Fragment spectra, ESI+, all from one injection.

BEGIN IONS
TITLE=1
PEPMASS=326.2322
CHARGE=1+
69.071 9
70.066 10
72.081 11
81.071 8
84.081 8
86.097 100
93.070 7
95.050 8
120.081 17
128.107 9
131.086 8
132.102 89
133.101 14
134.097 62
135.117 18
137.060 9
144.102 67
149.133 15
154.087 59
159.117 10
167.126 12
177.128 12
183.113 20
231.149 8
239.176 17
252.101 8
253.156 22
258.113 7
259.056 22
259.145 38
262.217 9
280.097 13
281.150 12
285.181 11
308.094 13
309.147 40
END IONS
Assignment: Ion C18H32NO4+, likely [M+H]+ of C18H31NO4; structure open. Likely class: Carboxylic acids and derivatives. tR 10.4 min.
Fragment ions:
  69.071: C5H9+
  70.066: C4H8N+
  72.081: C4H10N+
  81.071: C6H9+
  84.081: C5H10N+
  86.097: C5H12N+
  93.070: C7H9+
  95.050: C6H7O+
  120.081: C8H10N+
  128.107: C7H14NO+
  131.086: C10H11+
  132.102: C6H14NO2+
  133.101: C10H13+
  134.097: C9H12N+
  135.117: C10H15+
  137.060: C8H9O2+
  144.102: C7H14NO2+
  149.133: C11H17+
  154.087: C8H12NO2+
  159.117: C12H15+
  177.128: C12H17O+
  262.217: C17H28NO+

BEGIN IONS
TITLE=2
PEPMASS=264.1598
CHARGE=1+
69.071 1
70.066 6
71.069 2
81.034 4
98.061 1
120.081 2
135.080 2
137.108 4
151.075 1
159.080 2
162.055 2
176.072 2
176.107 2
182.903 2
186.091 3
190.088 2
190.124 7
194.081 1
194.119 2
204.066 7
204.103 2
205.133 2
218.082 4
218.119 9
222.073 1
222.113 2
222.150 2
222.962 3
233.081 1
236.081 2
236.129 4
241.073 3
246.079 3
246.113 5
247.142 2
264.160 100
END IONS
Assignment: Ion C15H22NO3+, likely [M+H]+ of C15H21NO3; structure open. tR 10.3 min.
Fragment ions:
  69.071: C5H9+
  70.066: C4H8N+
  81.034: C5H5O+
  98.061: C5H8NO+
  120.081: C8H10N+
  135.080: C9H11O+
  162.055: C9H8NO2+
  176.072: C10H10NO2+
  176.107: C11H14NO+
  186.091: C12H12NO+
  190.088: C11H12NO2+
  190.124: C12H16NO+
  194.081: C10H12NO3+
  194.119: C11H16NO2+
  204.103: C12H14NO2+
  218.119: C13H16NO2+
  222.113: C12H16NO3+
  222.150: C13H20NO2+
  236.129: C13H18NO3+
  264.160: C15H22NO3+ precursor

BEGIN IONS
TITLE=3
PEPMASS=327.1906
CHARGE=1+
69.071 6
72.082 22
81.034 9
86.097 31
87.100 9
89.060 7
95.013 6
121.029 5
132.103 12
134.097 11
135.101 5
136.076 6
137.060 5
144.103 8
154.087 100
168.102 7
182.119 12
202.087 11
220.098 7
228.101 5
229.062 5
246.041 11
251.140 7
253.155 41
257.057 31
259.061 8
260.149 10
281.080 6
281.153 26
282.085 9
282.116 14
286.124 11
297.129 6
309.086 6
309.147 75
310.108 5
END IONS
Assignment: Tentative composition C16H27N2O5+. tR 10.3 min.
Fragment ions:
  69.071: C5H9+
  72.082: C4H10N+
  81.034: C5H5O+
  86.097: C5H12N+
  89.060: C4H9O2+
  95.013: C5H3O2+
  121.029: C7H5O2+
  132.103: C6H14NO2+
  134.097: C9H12N+
  136.076: C8H10NO+
  137.060: C8H9O2+
  144.103: C7H14NO2+
  154.087: C8H12NO2+
  168.102: C9H14NO2+
  182.119: C10H16NO2+
  251.140: C13H19N2O3+
  253.155: C13H21N2O3+

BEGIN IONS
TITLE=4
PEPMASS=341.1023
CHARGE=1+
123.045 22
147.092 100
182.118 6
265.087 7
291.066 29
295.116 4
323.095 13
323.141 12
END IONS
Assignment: Tentative composition C19H17O6+. This scan alone may not settle the call. Some main peaks are unassigned, so the spectrum may be mixed. tR 10.3 min.

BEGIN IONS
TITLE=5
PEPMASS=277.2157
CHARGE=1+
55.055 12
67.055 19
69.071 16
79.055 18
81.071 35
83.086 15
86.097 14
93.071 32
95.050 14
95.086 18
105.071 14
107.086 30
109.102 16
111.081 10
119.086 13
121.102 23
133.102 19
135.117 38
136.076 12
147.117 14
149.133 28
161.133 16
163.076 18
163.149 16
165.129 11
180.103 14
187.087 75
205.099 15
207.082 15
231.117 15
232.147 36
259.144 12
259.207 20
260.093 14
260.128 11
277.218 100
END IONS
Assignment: Mass differences fit H2O to 259.207. Small ions: 163.149 C12H19+, 161.133 C12H17+, 149.133 C11H17+, 147.117 C11H15+, 135.117 C10H15+, 133.102 C10H13+, 121.102 C9H13+, 119.086 C9H11+, 111.081 C7H11O+, 109.102 C8H13+, 107.086 C8H11+, 105.071 C8H9+, 95.086 C7H11+, 95.050 C6H7O+, 93.071 C7H9+, 86.097 C5H12N+, 83.086 C6H11+, 81.071 C6H9+, 79.055 C6H7+, 69.071 C5H9+, 67.055 C5H7+, 55.055 C4H7+. Commonly read as 86.097 (leucine or isoleucine immonium), though other structures fit. No confident formula. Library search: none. tR 10.3 min.

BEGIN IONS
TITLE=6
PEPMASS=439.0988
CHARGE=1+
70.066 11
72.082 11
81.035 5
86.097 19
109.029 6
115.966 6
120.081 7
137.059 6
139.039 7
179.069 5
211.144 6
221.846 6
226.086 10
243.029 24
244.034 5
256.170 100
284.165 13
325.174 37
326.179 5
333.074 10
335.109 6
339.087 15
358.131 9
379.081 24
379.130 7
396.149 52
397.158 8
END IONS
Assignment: Mass differences fit C2H4O2 to 379.081. Small ions: 139.039 C7H7O3+, 120.081 C8H10N+, 109.029 C6H5O2+, 86.097 C5H12N+, 72.082 C4H10N+, 70.066 C4H8N+. Commonly read as 86.097 (leucine or isoleucine immonium), though other structures fit. No confident formula. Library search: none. tR 10.3 min.

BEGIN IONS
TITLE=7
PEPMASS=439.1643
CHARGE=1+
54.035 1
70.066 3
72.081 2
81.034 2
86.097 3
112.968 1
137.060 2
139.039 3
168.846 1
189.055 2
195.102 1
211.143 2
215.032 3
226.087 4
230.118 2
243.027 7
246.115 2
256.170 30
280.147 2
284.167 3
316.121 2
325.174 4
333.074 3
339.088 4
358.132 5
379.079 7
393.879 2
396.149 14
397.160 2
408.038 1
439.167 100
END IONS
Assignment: Small ions: 86.097 C5H12N+, 81.034 C5H5O+, 72.081 C4H10N+, 70.066 C4H8N+. No confident formula. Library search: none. tR 10.3 min.

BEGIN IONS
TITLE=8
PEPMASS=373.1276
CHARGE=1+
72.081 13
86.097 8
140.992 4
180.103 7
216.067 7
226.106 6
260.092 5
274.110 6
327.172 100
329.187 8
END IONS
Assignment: Small ions: 86.097 C5H12N+, 72.081 C4H10N+. No confident formula. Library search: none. tR 10.4 min.

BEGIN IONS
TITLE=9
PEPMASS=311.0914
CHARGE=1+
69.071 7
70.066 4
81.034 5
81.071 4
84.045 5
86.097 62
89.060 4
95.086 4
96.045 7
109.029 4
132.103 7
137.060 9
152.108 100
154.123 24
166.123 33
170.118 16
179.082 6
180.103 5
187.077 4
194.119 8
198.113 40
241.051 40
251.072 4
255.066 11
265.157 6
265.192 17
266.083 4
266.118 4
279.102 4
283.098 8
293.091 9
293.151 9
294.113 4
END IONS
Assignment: Small ions: 170.118 C9H16NO2+, 166.123 C10H16NO+, 154.123 C9H16NO+, 152.108 C9H14NO+, 132.103 C6H14NO2+, 96.045 C5H6NO+, 86.097 C5H12N+, 81.034 C5H5O+, 69.071 C5H9+. Commonly read as 86.097 (leucine or isoleucine immonium), though other structures fit. No confident formula. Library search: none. tR 10.3 min.

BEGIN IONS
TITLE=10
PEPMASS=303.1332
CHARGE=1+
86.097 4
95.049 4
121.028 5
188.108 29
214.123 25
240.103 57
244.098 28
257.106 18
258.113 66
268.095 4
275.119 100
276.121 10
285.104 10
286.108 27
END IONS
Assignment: The ion is C16H19N2O4+. tR 10.3 min.
Fragment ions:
  86.097: C5H12N+
  95.049: C6H7O+
  121.028: C7H5O2+
  188.108: C12H14NO+
  214.123: C14H16NO+
  240.103: C15H14NO2+
  244.098: C14H14NO3+
  257.106: C15H15NO3+•
  258.113: C15H16NO3+
  286.108: C16H16NO4+

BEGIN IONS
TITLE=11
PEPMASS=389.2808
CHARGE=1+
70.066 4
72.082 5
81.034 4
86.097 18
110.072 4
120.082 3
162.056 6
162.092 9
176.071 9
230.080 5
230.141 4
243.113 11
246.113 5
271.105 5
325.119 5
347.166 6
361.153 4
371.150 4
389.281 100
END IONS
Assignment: Small ions: 120.082 C8H10N+, 110.072 C5H8N3+, 86.097 C5H12N+, 81.034 C5H5O+, 72.082 C4H10N+, 70.066 C4H8N+. Commonly read as 120.082 (phenylalanine immonium), 110.072 (histidine immonium), 86.097 (leucine or isoleucine immonium), though other structures fit. Tentative formulas, best first: C23H37N2O3+, score 0.14. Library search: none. tR 10.3 min.

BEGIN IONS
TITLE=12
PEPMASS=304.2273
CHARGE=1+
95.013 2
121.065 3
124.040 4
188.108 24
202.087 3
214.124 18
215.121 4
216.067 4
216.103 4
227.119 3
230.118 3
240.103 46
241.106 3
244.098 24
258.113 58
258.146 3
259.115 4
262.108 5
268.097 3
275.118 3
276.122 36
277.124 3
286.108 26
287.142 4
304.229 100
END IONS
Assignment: Probably not a sample metabolite as such: calcium adduct ion, CaC13H34N3O2+. tR 10.4 min.

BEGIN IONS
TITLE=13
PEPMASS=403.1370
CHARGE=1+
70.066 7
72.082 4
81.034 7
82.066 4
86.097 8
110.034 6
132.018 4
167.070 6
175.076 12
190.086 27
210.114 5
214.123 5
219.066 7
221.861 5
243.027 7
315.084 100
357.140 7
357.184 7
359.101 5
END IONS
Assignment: Small ions: 86.097 C5H12N+, 81.034 C5H5O+, 70.066 C4H8N+. No confident formula. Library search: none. tR 10.3 min.

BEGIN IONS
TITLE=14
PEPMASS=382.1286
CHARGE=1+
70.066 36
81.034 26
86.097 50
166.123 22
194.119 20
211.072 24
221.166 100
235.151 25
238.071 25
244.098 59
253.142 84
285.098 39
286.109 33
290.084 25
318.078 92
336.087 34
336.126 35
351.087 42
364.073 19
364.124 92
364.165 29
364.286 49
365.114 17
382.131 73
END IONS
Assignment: Mass differences fit CH5N to 351.087, CH2O2 to 336.126. Small ions: 86.097 C5H12N+, 81.034 C5H5O+, 70.066 C4H8N+. Commonly read as 86.097 (leucine or isoleucine immonium), 70.066 (proline immonium), though other structures fit. No confident formula. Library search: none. tR 10.3 min.

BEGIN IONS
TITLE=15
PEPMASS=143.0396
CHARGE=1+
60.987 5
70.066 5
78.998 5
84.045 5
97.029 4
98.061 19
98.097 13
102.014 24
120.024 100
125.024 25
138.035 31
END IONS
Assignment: Small ions: 98.061 C5H8NO+, 84.045 C4H6NO+. No confident formula. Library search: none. tR 10.3 min.

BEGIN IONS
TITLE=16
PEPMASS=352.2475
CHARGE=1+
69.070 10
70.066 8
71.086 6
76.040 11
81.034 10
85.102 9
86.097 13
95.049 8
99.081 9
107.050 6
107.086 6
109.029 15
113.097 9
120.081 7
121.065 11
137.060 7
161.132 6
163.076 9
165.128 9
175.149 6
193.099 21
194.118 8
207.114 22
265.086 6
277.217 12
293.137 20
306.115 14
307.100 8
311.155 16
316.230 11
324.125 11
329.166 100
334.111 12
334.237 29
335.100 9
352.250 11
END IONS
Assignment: Tentative composition C20H34NO4+. Some main peaks are unassigned, so the spectrum may be mixed. tR 10.4 min.

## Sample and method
Source given for the study: cereal vinegar sediment (food)
MS platform: Q Exactive HF-X
Method: positive mode, HSS T3, Q Exactive HF-X
Material: cereal vinegar sediment
Extract: 80% methanol
Project: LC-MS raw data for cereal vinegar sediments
